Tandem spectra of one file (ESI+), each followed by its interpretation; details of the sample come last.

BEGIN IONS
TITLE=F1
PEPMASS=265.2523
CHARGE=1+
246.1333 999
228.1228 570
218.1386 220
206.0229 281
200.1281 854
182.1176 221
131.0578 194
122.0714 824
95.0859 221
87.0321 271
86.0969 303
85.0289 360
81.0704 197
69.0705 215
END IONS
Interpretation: By mass alone: 95.0859 C7H11+, 81.0704 C6H9+, 69.0705 C5H9+. It comes off at 24 s.

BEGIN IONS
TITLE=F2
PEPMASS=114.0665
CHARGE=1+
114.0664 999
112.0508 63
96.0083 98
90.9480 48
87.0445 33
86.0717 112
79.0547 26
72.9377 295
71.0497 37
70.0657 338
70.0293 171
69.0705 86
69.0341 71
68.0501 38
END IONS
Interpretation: Ion formula C4H8N3O+; adduct and structure open. This scan alone may not settle the call. It comes off at 24 s.

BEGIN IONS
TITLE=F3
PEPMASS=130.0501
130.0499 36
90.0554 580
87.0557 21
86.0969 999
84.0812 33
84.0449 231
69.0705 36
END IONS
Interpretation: Ion formula C5H8NO3+; adduct and structure open. Some main peaks are unassigned, so the spectrum may be mixed. It comes off at 24 s.

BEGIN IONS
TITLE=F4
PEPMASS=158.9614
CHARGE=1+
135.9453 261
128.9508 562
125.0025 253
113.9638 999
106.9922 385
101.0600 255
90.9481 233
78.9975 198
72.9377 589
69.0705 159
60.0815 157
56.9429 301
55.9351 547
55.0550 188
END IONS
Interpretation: Likely inorganic or metal-containing ion. Confidence 0.80. It comes off at 25 s.

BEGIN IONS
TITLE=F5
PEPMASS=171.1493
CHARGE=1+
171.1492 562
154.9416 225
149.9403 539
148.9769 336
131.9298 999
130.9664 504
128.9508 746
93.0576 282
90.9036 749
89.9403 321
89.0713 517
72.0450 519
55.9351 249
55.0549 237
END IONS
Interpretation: Tentative composition C9H19N2O+. Another ion of the same compound would help confirm this. Some main peaks are unassigned, so the spectrum may be mixed. It comes off at 26 s.

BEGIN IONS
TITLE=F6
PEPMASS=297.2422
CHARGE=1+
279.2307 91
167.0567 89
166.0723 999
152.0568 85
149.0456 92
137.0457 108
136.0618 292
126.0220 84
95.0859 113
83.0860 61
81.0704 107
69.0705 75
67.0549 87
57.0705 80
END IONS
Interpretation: Ion formula C18H33O3+; adduct and structure open. Some main peaks are unassigned, so the spectrum may be mixed. It comes off at 26 s.

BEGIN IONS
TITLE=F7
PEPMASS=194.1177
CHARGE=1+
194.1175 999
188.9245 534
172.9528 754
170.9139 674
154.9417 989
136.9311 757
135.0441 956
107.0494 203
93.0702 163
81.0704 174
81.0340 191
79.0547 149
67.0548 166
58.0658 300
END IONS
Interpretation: Ion C11H16NO2+, likely [M+H]+ of C11H15NO2; structure open. It comes off at 26 s.

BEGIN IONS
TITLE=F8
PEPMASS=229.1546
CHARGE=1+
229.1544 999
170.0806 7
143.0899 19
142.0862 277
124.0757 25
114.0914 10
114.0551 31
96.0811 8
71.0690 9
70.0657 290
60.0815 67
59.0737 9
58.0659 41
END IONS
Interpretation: Likely Tmap, CC(C(=O)N1CCCC1C(=O)[O-])[N+](C)(C)C (C11H21N2O3, [M]+). Confidence 0.70. It comes off at 26 s.
Assigned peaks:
- m/z 229.1544 precursor
- m/z 142.0862 C7H12NO2+ (C4H9NO lost)
- m/z 124.0757 C7H10NO+
- m/z 114.0551 C5H8NO2+
- m/z 70.0657 C4H8N+ pyrrolinium (proline/pyrrolidine immonium)
- m/z 60.0815 C3H10N+ protonated trimethylamine
- m/z 58.0659 C3H8N+
Structure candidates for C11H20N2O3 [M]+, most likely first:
- 0.70 Tmap, CC(C(=O)N1CCCC1C(=O)[O-])[N+](C)(C)C
- 0.30 none of these

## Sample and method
MS platform: Q Exactive
Run type: pooled QC
Method: C8 column, positive mode, Q Exactive
Data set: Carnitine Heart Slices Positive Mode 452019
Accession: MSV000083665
